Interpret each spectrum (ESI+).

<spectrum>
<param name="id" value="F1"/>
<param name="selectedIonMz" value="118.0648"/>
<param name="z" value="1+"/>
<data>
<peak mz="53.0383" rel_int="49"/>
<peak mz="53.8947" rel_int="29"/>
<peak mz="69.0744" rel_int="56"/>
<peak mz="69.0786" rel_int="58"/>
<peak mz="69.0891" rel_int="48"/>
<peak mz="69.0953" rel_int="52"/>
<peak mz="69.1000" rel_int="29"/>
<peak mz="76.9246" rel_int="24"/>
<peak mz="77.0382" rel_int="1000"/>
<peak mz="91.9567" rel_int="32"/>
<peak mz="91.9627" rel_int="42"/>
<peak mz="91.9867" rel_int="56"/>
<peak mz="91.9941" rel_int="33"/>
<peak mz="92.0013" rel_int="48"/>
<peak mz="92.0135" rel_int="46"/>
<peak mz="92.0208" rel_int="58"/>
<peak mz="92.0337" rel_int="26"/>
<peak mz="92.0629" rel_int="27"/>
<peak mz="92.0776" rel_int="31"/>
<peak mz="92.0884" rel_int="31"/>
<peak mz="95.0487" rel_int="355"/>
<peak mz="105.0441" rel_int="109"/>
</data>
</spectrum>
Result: Best ion formula, uncertain: C8H8N+. Estimated probability 0.57. tR 287 s.

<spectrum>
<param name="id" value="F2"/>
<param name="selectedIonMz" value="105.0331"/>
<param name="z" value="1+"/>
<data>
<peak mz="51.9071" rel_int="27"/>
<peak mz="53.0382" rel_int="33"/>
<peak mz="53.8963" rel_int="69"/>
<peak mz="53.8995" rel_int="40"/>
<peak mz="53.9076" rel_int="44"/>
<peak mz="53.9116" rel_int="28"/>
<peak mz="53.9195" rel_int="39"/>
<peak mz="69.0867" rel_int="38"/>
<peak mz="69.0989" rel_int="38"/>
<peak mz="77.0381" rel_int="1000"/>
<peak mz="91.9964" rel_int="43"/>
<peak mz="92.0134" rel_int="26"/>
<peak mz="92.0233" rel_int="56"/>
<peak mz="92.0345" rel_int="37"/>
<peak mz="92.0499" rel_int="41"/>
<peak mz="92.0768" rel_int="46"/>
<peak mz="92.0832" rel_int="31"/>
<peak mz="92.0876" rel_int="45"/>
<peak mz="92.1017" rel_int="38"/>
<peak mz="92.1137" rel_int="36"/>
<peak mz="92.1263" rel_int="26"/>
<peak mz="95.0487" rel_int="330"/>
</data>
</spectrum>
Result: Ion formula C7H5O+; adduct and structure open. A better scan would help confirm this. Estimated probability 0.92. tR 315 s.

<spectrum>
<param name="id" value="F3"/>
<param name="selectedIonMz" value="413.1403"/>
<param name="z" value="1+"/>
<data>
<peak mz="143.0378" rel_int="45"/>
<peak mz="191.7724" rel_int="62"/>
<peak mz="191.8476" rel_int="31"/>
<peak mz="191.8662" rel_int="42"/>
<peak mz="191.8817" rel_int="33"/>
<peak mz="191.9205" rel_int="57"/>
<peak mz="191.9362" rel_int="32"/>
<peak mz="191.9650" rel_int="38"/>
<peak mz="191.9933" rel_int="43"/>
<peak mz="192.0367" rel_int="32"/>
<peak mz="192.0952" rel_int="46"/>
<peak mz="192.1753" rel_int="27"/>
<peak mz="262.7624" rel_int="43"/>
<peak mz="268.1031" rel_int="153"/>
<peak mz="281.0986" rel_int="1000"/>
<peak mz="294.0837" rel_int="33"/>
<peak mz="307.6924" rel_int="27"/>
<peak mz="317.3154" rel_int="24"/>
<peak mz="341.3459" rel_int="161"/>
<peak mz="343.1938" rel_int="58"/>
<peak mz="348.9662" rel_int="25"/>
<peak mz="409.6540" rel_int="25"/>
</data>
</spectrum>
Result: [M+H]+ of C15H20N6O8, probably N6-Threonylcarbamoyladenosine, CC(O)C(NC(=O)Nc1ncnc2c1ncn2C1OC(CO)C(O)C1O)C(=O)O. Estimated probability 0.77. tR 258 s.
Possible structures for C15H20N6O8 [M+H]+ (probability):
N6-Threonylcarbamoyladenosine, CC(O)C(NC(=O)Nc1ncnc2c1ncn2C1OC(CO)C(O)C1O)C(=O)O (0.77)
not listed (0.23)

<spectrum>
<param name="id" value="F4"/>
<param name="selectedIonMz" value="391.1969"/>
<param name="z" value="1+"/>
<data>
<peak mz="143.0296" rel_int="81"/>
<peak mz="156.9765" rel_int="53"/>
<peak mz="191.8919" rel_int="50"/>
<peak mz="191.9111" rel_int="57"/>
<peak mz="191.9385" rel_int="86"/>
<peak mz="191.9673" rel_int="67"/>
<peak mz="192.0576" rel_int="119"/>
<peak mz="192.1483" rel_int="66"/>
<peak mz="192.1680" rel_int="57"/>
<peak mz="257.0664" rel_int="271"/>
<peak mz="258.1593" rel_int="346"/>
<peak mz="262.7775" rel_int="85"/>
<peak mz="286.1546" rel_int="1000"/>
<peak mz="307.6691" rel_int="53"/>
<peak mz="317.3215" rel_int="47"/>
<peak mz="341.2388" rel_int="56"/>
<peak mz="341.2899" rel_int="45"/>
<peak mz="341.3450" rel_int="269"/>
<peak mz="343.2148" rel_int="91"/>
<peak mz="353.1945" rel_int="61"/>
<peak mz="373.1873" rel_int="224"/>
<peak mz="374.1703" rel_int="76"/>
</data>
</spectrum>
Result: Best ion formula, uncertain: C19H27N4O5+. Estimated probability 0.81. tR 264 s.

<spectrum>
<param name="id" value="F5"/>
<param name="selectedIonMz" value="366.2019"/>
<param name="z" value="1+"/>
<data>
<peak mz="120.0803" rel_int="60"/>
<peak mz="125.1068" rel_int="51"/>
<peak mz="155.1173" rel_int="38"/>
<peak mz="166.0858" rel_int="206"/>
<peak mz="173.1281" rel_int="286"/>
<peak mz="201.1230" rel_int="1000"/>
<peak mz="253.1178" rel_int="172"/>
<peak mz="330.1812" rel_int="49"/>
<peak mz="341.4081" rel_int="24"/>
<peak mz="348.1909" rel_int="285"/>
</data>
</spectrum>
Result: Tentatively Leu-Ser-Phe, CC(C)CC(N)C(=O)NC(CO)C(=O)NC(Cc1ccccc1)C(=O)O or a related isomer (C18H27N3O5, [M+H]+). Estimated probability 0.52. tR 335 s.
Possible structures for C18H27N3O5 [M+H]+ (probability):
Leu-Ser-Phe, CC(C)CC(N)C(=O)NC(CO)C(=O)NC(Cc1ccccc1)C(=O)O (0.36)
Ile-Ser-Phe, CCC(C)C(N)C(=O)NC(CO)C(=O)NC(Cc1ccccc1)C(=O)O (0.08)
not listed (0.56)

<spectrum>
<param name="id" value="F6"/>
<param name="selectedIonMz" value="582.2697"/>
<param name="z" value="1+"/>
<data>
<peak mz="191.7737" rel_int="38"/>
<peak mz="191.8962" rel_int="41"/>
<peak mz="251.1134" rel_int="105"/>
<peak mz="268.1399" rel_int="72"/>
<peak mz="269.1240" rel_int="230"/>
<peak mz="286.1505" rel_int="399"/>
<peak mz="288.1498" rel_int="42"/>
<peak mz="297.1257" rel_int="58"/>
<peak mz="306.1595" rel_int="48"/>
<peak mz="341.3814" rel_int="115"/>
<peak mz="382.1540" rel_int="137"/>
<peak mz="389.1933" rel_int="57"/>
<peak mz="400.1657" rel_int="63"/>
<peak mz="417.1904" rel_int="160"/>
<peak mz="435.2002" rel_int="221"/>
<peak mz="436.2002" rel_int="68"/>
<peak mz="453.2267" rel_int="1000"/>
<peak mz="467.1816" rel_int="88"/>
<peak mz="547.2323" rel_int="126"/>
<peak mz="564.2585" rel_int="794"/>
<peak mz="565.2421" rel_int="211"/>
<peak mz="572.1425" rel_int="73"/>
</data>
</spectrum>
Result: Best ion formula, uncertain: C25H40N7O7S+. Estimated probability 0.81. tR 281 s.

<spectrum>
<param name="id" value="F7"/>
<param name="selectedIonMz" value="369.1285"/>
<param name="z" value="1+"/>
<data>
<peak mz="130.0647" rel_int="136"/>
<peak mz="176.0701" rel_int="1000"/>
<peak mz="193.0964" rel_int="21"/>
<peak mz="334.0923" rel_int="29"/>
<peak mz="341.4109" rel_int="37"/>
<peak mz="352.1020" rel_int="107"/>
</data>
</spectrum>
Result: Best ion formula, uncertain: C16H21N2O8+. Estimated probability 0.74. tR 338 s.
Possible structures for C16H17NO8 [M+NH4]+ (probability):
Indolylacetylglucuronide, O=C(Cc1c[nH]c2ccccc12)OC1OC(C(=O)O)C(O)C(O)C1O (0.23)
O=C(O)Cc1cn(C2OC(C(=O)O)C(O)C(O)C2O)c2ccccc12 (in silico) (0.06)
not listed (0.71)

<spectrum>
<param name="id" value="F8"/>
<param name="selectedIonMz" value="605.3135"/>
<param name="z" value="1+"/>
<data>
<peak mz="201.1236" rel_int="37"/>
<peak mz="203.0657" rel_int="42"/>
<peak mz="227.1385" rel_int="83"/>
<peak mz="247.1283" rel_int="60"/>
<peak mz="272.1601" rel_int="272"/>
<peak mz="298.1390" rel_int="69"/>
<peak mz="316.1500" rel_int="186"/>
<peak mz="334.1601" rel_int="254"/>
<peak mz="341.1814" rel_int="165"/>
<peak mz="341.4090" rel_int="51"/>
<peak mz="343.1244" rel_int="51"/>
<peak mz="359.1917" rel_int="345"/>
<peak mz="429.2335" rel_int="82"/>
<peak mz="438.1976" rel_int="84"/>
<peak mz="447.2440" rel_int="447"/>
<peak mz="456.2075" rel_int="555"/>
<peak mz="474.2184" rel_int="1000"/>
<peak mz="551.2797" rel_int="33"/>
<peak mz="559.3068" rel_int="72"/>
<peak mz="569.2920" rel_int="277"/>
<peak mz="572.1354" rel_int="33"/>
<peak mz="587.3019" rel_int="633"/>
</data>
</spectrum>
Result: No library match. No confident formula. Precursor loses H2O to 587.3019, 2 H2O to 569.2920. tR 331 s.

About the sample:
Organism or sample type: Homo sapiens
Mass spectrometer: LTQ Orbitrap
Time: 24 h
Treatment: bilberry (Vaccinium myrtillus) supplement
Method: positive ionization, DDA, LTQ Orbitrap
Material: urine
Data set: FBMN Bilberry Blueberry Intervention Human Trial Urine
Keywords: Metabolomics, Clinical trial, Human Urine, High Resolution LC-MS
